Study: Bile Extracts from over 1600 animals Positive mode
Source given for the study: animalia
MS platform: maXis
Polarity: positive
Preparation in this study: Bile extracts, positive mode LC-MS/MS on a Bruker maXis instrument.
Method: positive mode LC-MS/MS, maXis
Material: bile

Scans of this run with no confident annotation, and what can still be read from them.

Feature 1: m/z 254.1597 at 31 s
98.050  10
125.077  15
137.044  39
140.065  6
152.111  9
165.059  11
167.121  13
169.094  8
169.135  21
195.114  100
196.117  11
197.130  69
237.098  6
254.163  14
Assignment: Likely formula C11H19N5O2 ([M+H]+, ion C11H20N5O2+). Class: Carboxylic acids and derivatives. This scan alone may not settle the call. Estimated probability 0.92.
Fragment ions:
  m/z 137.044 C5H5N4O+ (loss of C6H15NO)
  m/z 169.135 C9H17N2O+ (loss of C2H3N3O)
  m/z 195.114 C10H15N2O2+ (loss of CH5N3)
  m/z 197.130 C10H17N2O2+ (loss of CH3N3)
  m/z 254.163 C11H20N5O2+ (precursor)
Structure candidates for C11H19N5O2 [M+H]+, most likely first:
  Verpacamide A, NC(N)=NCCCC1NC(=O)C2CCCN2C1=O, p=46%
  something else, p=54%

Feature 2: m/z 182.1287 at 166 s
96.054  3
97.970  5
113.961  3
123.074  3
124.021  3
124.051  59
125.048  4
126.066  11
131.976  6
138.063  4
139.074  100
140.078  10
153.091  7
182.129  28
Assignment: Ion formula probably C9H16N3O+. This spectrum alone may not be enough to confirm it. Estimated probability 0.60.
Fragment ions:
  m/z 124.051 C5H6N3O+ (loss of C4H10)
  m/z 126.066 C5H8N3O+ (loss of C4H8)
  m/z 182.129 C9H16N3O+ (precursor)

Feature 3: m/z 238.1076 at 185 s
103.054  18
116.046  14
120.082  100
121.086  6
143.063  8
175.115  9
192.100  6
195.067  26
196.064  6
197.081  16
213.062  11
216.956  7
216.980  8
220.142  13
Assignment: Likely formula C12H15NO4 ([M+H]+, ion C12H16NO4+). Estimated probability 0.80.
Fragment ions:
  m/z 103.054 C8H7+ (loss of C4H9NO4)
  m/z 120.082 C8H10N+ (loss of C4H6O4)
  m/z 192.100 C11H14NO2+ (loss of CH2O2)
  m/z 195.067 C10H11O4+ (loss of C2H5N)
  m/z 197.081 C10H13O4+ (loss of C2H3N)
Structure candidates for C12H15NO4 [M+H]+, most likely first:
  N-lactoyl-phenylalanine, CC(O)C(=O)NC(Cc1ccccc1)C(=O)O, p=16%
  something else, p=84%

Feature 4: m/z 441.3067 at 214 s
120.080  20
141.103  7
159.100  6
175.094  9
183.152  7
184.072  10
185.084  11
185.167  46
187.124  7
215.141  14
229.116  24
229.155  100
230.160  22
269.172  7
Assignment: Likely formula C22H40N4O5 ([M+H]+, ion C22H41N4O5+). This scan alone may not settle the call. Estimated probability 0.71.
Fragment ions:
  m/z 120.080 C8H10N+
  m/z 141.103 C7H13N2O+
  m/z 184.072 C7H10N3O3+
  m/z 187.124 C12H15N2+
  m/z 229.116 C10H17N2O4+
  m/z 229.155 C11H21N2O3+
  m/z 269.172 C15H25O4+ (loss of C7H16N4O)

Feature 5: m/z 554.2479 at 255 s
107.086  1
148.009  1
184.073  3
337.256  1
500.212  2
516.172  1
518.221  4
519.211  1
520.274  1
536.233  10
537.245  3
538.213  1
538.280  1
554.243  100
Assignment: Precursor loses H2O + NH3 to 519.211. Small ions: 107.086 C8H11+.

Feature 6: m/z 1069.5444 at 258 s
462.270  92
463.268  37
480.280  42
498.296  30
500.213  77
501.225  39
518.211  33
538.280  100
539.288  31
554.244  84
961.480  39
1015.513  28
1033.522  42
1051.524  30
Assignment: Precursor loses 2 H2O to 1033.522, 3 H2O to 1015.513.

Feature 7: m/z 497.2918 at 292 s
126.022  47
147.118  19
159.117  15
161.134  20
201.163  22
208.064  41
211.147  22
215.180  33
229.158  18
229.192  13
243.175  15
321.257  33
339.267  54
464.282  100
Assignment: Composition C27H45O6S+; not identified further. Class: Steroids and steroid derivatives. This scan alone may not settle the call. Estimated probability 0.94.
Fragment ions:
  m/z 147.118 C11H15+
  m/z 159.117 C12H15+
  m/z 201.163 C15H21+
  m/z 211.147 C16H19+
  m/z 215.180 C16H23+
  m/z 229.158 C16H21O+
  m/z 321.257 C24H33+ (loss of C3H12O6S)
  m/z 339.267 C24H35O+ (loss of C3H10O5S)

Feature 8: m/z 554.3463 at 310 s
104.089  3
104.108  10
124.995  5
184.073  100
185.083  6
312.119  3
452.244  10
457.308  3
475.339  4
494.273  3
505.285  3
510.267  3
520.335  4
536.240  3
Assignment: Likely formula C26H52NO9P ([M+H]+, ion C26H53NO9P+). Class: Glycerophospholipids. This scan alone may not settle the call. Estimated probability 0.89.
Fragment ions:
  m/z 104.108 C5H14NO+
  m/z 184.073 C5H15NO4P+
  m/z 452.244 C20H39NO8P+ (loss of C6H14O)
Structure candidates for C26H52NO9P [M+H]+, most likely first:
  CC(=O)OC(COCCCCCCCCCCCCCCCC(=O)O)COP(=O)([O-])OCC[N+](C)(C)C, p=21%
  CCCCCCCCC1OC1CCCCCCCC(=O)OCC(COP(=O)([O-])OCC[N+](C)(C)C)OO (in silico), p=5%
  something else, p=74%

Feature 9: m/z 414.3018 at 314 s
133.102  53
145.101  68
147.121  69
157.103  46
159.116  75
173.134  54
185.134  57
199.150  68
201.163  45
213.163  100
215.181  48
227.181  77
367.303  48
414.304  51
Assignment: Ion formula probably C26H40NO3+. This spectrum alone may not be enough to confirm it. Estimated probability 0.55.
Fragment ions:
  m/z 133.102 C10H13+
  m/z 145.101 C11H13+
  m/z 159.116 C12H15+
  m/z 185.134 C14H17+
  m/z 199.150 C15H19+
  m/z 201.163 C15H21+
  m/z 213.163 C16H21+
  m/z 215.181 C16H23+ (loss of C10H17NO3)
  m/z 227.181 C17H23+ (loss of C9H17NO3)
  m/z 414.304 C26H40NO3+ (precursor)
Structure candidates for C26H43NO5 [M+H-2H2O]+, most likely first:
  glycodeoxycholic acid, CC(CCC(=O)NCC(=O)O)C1CCC2C3CCC4CC(O)CCC4(C)C3CC(O)C12C, p=10%
  Glycoursodeoxycholic acid, CC(CCC(=O)NCC(=O)O)C1CCC2C3C(O)CC4CC(O)CCC4(C)C3CCC12C, p=4%
  something else, p=86%

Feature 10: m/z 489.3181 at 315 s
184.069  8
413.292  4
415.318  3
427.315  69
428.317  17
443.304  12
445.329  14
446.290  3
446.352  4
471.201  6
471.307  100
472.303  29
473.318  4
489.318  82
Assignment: Likely formula C27H46O6 ([M+Na]+, ion C27H46NaO6+). Class: Steroids and steroid derivatives. Estimated probability 0.96.
Fragment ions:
  m/z 413.292 C23H41O6+ (loss of C4H5Na)
  m/z 427.315 C26H44NaO3+ (loss of CH2O3)
  m/z 445.329 C26H46NaO4+ (loss of CO2)
  m/z 471.307 C27H44NaO5+ (loss of H2O)
  m/z 489.318 C27H46NaO6+ (precursor)
Structure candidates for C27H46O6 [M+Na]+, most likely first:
  CC(CCC(O)C(C)C(=O)O)C1CCC2C3C(O)CC4CC(O)CCC4(C)C3CC(O)C12C, p=7%
  CC(CCCC(C)(O)C(=O)O)C1CCC2C3C(O)CC4CC(O)CCC4(C)C3CC(O)C12C, p=5%
  something else, p=88%

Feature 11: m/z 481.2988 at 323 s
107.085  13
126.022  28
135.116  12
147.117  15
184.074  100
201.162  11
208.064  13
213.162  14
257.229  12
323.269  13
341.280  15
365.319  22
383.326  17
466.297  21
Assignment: Precursor loses H3PO4 to 383.326. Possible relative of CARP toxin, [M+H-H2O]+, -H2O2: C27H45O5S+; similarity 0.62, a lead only.

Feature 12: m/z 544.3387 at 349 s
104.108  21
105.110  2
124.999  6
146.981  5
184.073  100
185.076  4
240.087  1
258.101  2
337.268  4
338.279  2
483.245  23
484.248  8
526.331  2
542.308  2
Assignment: Likely the lipid LPC 20:4 (C28H50NO7P, [M+H]+). Estimated probability 0.73.
Fragment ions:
  m/z 104.108 C5H14NO+
  m/z 124.999 C2H6O4P+
  m/z 184.073 C5H15NO4P+

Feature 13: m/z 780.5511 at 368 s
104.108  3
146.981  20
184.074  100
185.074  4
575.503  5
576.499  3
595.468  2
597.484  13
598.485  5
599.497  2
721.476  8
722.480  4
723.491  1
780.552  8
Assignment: Ion formula probably C42H80NNaO8P+. Class: Glycerophospholipids. Estimated probability 0.62.
Fragment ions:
  m/z 721.476 C39H71NaO8P+ (loss of C3H9N)

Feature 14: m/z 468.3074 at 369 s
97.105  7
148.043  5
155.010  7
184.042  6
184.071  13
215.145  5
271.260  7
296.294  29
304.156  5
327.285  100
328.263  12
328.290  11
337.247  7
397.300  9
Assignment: Composition C22H47NO7P+; not identified further.

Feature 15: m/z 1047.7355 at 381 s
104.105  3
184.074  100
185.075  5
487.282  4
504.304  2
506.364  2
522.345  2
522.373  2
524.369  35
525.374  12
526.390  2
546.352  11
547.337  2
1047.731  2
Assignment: Ion formula probably C52H109N2O14P2+. Class: Glycerophospholipids. Estimated probability 0.80.

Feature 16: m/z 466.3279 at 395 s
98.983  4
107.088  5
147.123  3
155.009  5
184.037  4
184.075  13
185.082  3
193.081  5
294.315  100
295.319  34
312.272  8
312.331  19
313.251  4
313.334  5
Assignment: Likely formula C23H48NO6P ([M+H]+, ion C23H49NO6P+). Class: Glycerophospholipids. Estimated probability 0.94.
Fragment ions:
  m/z 155.009 C3H8O5P+
  m/z 184.037 C4H11NO5P+
  m/z 294.315 C20H40N+ (loss of C3H9O6P)
  m/z 313.251 C22H33O+ (loss of CH16NO5P)

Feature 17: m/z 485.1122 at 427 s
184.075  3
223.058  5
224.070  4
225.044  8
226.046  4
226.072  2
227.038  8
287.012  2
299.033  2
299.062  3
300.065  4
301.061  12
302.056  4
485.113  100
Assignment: Ion formula probably C23H21F3N2NaO3S+. This ion alone may not settle the call. Estimated probability 0.57.

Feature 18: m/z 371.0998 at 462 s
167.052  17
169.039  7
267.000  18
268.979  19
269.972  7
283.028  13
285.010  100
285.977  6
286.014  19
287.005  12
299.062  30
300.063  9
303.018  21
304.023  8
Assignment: Likely siloxane background ion. Estimated probability 0.95.

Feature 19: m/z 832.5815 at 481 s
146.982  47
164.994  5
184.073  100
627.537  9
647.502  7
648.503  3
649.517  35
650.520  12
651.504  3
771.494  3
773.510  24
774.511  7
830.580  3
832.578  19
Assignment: Ion formula probably C46H84NNaO8P+. Class: Glycerophospholipids. Estimated probability 0.61.
Fragment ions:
  m/z 773.510 C43H75NaO8P+ (loss of C3H9N)
  m/z 832.578 C46H84NNaO8P+ (precursor)

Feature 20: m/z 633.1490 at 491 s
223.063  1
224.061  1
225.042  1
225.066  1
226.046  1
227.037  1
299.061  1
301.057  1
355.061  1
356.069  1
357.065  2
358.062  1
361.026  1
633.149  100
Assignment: Likely siloxane background ion. Estimated probability 0.95.

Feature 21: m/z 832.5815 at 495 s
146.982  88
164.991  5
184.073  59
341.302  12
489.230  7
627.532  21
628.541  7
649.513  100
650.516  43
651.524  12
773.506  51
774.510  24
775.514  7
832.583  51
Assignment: Ion formula probably C46H84NNaO8P+. Class: Glycerophospholipids. Estimated probability 0.61.
Fragment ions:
  m/z 164.991 C2H7NaO5P+
  m/z 341.302 C21H41O3+
  m/z 773.506 C43H75NaO8P+ (loss of C3H9N)
  m/z 832.583 C46H84NNaO8P+ (precursor)

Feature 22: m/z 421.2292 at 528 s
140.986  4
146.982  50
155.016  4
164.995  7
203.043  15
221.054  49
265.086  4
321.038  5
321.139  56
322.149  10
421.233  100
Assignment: Likely formula C18H39O7P ([M+Na]+, ion C18H39NaO7P+). Class: Organic phosphoric acids and derivatives. Estimated probability 0.98.
Fragment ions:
  m/z 203.043 C6H13NaO4P+
  m/z 221.054 C6H15NaO5P+
  m/z 421.233 C18H39NaO7P+ (precursor)

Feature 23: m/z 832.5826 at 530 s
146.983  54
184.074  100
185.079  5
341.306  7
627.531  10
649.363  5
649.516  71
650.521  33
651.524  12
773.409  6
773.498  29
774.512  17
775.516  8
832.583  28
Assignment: Ion formula probably C46H84NNaO8P+. Class: Glycerophospholipids. Estimated probability 0.61.
Fragment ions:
  m/z 341.306 C21H41O3+
  m/z 832.583 C46H84NNaO8P+ (precursor)

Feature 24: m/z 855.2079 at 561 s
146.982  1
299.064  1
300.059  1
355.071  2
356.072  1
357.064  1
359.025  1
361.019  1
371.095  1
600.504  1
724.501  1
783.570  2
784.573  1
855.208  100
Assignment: Likely siloxane background ion. This scan alone may not settle the call. Estimated probability 0.93.

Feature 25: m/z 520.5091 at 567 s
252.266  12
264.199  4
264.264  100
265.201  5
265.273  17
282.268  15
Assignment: Ion formula probably C34H66NO2+. This ion alone may not settle the call. Some main peaks are unassigned, so the spectrum may be mixed.

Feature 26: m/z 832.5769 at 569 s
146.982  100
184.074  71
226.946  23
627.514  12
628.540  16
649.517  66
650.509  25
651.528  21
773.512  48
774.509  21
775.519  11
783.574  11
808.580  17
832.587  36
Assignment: Ion formula probably C48H83NO8P+. Class: Glycerophospholipids. This scan alone may not settle the call. Estimated probability 0.75.
Fragment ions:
  m/z 773.512 C45H74O8P+ (loss of C3H9N)
  m/z 774.509 C44H73NO8P+ (loss of C4H10)
  m/z 832.587 C48H83NO8P+ (precursor)

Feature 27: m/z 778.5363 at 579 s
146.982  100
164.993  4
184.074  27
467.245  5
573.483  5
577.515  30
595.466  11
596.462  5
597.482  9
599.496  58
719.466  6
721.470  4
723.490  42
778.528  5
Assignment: Ion formula probably C42H78NNaO8P+. Class: Glycerophospholipids. Estimated probability 0.59.
Fragment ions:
  m/z 719.466 C39H69NaO8P+ (loss of C3H9N)
  m/z 721.470 C39H71NaO8P+ (loss of C3H7N)
  m/z 778.528 C42H78NNaO8P+ (precursor)

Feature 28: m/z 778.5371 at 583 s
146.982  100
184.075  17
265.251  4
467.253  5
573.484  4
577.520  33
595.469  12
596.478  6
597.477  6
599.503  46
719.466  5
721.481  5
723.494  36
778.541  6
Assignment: Ion formula probably C44H77NO8P+. This spectrum alone may not be enough to confirm it. Estimated probability 0.61.
Fragment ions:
  m/z 265.251 C18H33O+
  m/z 467.253 C25H40O6P+
  m/z 577.520 C37H69O4+
  m/z 599.503 C39H67O4+ (loss of C5H10NO4P)
  m/z 719.466 C41H68O8P+ (loss of C3H9N)
  m/z 721.481 C41H70O8P+ (loss of C3H7N)
  m/z 723.494 C41H72O8P+ (loss of C3H5N)
  m/z 778.541 C44H77NO8P+ (precursor)

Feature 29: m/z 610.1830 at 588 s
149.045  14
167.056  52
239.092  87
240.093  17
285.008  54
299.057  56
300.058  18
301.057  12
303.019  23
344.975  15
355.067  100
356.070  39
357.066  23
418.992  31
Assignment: Likely siloxane background ion. Estimated probability 0.95.
